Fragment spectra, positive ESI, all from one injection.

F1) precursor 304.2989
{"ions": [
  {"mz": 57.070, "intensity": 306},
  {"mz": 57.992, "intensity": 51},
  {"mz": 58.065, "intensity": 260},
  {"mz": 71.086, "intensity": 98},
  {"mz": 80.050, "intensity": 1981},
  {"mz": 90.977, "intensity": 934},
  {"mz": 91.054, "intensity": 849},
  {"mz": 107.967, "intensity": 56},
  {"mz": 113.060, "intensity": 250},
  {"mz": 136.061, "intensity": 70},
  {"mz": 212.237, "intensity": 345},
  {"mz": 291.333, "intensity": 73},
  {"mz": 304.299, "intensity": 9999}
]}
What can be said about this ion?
[M]+ of C21H38N; a weak lead is Benzododecinium, CCCCCCCCCCCC[N+](C)(C)Cc1ccccc1 or something close to it. It comes off at 8.2 min.
Chance of each structure for C21H38N [M]+: Benzododecinium, CCCCCCCCCCCC[N+](C)(C)Cc1ccccc1 52%; Cetylpyridinium, CCCCCCCCCCCCCCCC[n+]1ccccc1 10%; something else 38%
Annotated peaks: 57.070 = C4H9+; 58.065 = C3H8N+; 71.086 = C5H11+; 80.050 = C5H6N+; 91.054 = C7H7+; 212.237 = C14H30N+ (C7H8 lost); 304.299 = C21H38N+ (precursor)

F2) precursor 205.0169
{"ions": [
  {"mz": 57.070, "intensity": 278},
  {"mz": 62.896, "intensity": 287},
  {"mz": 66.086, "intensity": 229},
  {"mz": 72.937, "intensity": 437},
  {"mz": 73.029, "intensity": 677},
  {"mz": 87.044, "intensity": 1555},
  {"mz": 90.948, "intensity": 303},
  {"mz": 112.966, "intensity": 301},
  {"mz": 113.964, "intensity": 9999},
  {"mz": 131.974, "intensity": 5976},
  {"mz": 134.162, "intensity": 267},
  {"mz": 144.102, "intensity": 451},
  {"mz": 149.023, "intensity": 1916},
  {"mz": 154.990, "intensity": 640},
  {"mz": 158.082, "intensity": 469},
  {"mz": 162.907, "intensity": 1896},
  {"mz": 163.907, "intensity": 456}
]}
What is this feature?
Reads as inorganic or metal-containing ion. It comes off at 8.3 min.

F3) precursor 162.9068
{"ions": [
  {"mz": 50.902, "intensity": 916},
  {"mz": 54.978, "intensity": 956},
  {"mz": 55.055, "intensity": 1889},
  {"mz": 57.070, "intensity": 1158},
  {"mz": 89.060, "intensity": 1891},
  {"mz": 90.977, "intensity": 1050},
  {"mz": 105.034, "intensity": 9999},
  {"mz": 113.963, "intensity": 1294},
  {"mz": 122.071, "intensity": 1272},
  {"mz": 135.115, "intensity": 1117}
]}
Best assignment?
Formula: undetermined. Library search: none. It comes off at 8.3 min.

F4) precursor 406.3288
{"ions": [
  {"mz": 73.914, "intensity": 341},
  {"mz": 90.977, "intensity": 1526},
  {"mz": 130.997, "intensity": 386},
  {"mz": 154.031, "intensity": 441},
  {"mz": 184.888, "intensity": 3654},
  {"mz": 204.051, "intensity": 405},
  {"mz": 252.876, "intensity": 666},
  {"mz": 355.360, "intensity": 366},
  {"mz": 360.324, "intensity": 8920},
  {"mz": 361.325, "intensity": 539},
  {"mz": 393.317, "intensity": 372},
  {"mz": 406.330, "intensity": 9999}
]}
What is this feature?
Ion C23H45NNaO3+, likely [M+Na]+ of C23H45NO3; structure open. Another ion of the same compound would help confirm this. It comes off at 8.3 min.
Annotated peaks: 360.324 = C22H43NNaO+ (CH2O2 lost); 406.330 = C23H45NNaO3+ (precursor)

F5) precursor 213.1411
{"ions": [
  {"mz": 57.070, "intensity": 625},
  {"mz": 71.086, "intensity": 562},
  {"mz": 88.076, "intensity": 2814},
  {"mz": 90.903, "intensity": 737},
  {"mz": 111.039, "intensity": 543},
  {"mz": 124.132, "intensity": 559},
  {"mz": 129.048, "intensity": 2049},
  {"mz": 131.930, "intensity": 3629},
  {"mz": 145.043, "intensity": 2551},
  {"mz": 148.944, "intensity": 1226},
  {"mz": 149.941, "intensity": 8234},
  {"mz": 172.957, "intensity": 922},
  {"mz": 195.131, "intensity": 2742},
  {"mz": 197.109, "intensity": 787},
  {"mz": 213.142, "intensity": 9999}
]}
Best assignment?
Neutral losses: H2O to 195.131. Fragments with one fitting formula: 71.086 C5H11+, 57.070 C4H9+. Formula: undetermined. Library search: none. It comes off at 8.3 min.

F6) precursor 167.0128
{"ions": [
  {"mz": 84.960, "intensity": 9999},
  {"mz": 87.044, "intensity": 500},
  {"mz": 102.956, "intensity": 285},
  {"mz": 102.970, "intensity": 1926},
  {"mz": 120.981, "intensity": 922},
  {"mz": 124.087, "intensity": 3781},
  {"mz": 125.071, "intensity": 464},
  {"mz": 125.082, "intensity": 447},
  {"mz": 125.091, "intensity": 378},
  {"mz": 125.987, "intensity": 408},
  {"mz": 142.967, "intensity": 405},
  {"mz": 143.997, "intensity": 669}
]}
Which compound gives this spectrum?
Probably not a sample metabolite as such: calcium adduct ion, CaC5H7N2O2+. It comes off at 8.3 min.

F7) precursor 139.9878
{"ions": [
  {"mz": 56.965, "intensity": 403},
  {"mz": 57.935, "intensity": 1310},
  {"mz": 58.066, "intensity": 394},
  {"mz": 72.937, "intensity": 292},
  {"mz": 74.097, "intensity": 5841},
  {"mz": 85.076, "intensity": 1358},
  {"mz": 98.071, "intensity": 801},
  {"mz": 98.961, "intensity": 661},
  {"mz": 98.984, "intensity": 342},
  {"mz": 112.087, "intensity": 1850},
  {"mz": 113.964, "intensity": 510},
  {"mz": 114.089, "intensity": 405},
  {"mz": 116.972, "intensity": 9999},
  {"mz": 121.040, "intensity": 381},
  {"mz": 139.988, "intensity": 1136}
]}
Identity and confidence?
Formula: undetermined. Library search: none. It comes off at 8.3 min.

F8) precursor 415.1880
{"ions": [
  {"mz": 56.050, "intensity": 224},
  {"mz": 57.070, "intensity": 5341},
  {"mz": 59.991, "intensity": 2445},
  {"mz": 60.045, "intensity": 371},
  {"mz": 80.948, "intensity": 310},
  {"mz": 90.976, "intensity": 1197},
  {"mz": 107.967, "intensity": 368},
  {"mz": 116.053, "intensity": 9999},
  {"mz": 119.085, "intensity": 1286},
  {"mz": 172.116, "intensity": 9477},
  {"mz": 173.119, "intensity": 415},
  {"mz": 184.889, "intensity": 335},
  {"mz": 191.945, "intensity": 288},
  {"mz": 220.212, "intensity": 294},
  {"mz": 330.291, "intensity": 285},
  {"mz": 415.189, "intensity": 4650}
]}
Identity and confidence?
Ion C18H36N2NaOS3+, likely [M+Na]+ of C18H36N2OS3; structure open. Another ion of the same compound would help confirm this. It comes off at 8.3 min.
Annotated peaks: 57.070 = C4H9+; 59.991 = CH2NS+; 116.053 = C5H10NS+; 119.085 = C9H11+; 172.116 = C9H18NS+; 415.189 = C18H36N2NaOS3+ (precursor)

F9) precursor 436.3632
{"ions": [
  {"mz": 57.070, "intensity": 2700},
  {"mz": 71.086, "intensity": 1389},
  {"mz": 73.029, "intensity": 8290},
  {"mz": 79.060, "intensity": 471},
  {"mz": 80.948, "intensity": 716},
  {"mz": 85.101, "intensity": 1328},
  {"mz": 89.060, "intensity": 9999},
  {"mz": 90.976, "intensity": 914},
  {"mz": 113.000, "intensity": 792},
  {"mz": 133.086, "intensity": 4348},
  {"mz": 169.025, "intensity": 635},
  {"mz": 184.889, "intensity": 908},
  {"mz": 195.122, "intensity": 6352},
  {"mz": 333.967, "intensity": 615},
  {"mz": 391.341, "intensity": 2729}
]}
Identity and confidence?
Ion C23H50NO6+, likely [M+NH4]+ of C23H46O6; structure open. Likely class: Carboxylic acids and derivatives. It comes off at 8.3 min.
Chance of each structure for C23H46O6 [M+NH4]+: CCCCCCCCCCCCCCOCCOCCOCCOCCOC=O (in silico) 21%; something else 79%
Annotated peaks: 57.070 = C4H9+; 71.086 = C5H11+; 73.029 = C3H5O2+; 85.101 = C6H13+; 195.122 = C8H19O5+; 391.341 = C22H47O5+ (CH3NO lost)

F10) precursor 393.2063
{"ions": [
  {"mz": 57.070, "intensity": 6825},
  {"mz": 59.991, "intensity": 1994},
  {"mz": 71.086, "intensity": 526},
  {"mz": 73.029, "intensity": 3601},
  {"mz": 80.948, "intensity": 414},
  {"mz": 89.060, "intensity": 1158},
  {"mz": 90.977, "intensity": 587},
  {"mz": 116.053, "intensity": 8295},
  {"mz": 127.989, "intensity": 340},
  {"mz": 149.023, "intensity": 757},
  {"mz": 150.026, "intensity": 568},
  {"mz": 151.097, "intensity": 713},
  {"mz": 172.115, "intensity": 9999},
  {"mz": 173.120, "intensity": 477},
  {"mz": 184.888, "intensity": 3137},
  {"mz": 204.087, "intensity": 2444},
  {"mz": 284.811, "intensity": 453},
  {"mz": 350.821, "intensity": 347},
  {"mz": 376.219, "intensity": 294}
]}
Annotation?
Ion C18H37N2OS3+, likely [M+H]+ of C18H36N2OS3; structure open. A better scan would help confirm this. It comes off at 8.4 min.
Chance of each structure for C18H36N2OS3 [M+H]+: CCCCN(CCCC)C(=O)SSC(=S)N(CCCC)CCCC (in silico) 13%; something else 87%
Annotated peaks: 57.070 = C4H9+; 59.991 = CH2NS+; 71.086 = C5H11+; 116.053 = C5H10NS+; 172.115 = C9H18NS+; 204.087 = C9H18NS2+ (C9H19NOS lost)

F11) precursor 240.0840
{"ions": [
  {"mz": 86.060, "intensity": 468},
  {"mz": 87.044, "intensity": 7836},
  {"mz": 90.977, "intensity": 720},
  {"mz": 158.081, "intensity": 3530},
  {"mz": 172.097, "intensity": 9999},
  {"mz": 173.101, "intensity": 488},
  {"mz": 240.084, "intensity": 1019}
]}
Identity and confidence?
Ion C9H15NNaO5+, likely [M+Na]+ of C9H15NO5; structure open. Another ion of the same compound would help confirm this. It comes off at 8.4 min.
Annotated peaks: 86.060 = C4H8NO+ (C5H7NaO4 lost); 87.044 = C4H7O2+ (C5H8NNaO3 lost); 158.081 = C7H12NO3+ (C2H3NaO2 lost); 172.097 = C8H14NO3+ (CHNaO2 lost); 240.084 = C9H15NNaO5+ (precursor)

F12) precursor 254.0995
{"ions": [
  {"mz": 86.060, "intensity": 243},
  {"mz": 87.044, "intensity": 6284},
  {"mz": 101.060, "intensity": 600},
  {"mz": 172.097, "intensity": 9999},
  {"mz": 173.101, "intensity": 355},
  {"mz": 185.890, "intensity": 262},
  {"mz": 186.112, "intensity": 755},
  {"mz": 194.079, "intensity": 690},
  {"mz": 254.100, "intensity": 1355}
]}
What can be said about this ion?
[M+Na]+ of C10H17NO5; best candidate, uncertain: 2-[acetyl(2-acetyloxyethyl)amino]ethyl acetate, CC(=O)OCCN(CCOC(C)=O)C(C)=O. Likely class: Carboxylic acids and derivatives. It comes off at 8.4 min.
Chance of each structure for C10H17NO5 [M+Na]+: 2-[acetyl(2-acetyloxyethyl)amino]ethyl acetate, CC(=O)OCCN(CCOC(C)=O)C(C)=O 65%; something else 35%
Annotated peaks: 87.044 = C4H7O2+ (C6H10NNaO3 lost); 101.060 = C5H9O2+ (C5H8NNaO3 lost); 172.097 = C8H14NO3+ (C2H3NaO2 lost); 186.112 = C9H16NO3+ (CHNaO2 lost); 194.079 = C8H13NNaO3+ (C2H4O2 lost); 254.100 = C10H17NNaO5+ (precursor)

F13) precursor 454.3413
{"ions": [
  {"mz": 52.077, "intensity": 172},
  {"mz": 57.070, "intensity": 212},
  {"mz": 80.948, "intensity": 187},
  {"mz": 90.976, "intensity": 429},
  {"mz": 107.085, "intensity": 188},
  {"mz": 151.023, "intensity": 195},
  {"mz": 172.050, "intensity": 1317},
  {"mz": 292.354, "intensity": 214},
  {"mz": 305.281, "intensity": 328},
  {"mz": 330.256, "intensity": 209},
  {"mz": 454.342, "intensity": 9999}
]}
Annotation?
Fragments with one fitting formula: 107.085 C8H11+, 57.070 C4H9+. Formula: undetermined. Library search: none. It comes off at 8.4 min.

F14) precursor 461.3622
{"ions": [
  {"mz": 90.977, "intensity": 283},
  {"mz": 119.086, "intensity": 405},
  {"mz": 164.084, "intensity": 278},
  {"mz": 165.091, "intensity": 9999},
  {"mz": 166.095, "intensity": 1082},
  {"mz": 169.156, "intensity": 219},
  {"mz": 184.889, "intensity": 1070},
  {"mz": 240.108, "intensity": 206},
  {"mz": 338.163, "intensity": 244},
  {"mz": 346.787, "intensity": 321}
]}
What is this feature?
Tentative composition C29H49O4+. Another ion of the same compound would help confirm this. It comes off at 8.4 min.
Annotated peaks: 119.086 = C9H11+; 165.091 = C10H13O2+

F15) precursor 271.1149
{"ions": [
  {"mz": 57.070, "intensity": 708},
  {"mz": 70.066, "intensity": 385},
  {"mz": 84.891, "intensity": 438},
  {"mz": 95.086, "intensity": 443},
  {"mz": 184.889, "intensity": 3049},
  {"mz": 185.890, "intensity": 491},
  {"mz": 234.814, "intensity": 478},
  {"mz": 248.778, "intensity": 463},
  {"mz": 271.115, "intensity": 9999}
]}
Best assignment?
Fragments with one fitting formula: 95.086 C7H11+, 70.066 C4H8N+, 57.070 C4H9+. Formula: undetermined. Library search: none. It comes off at 8.4 min.

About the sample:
Species: Mus musculus
Mass spectrometer: Q Exactive
Preparation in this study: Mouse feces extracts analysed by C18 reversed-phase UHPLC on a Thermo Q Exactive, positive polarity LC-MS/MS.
Medium: high-fat diet
Material: feces
Genotype: Fpr1 knockout
Dataset: SEED - Fpr1
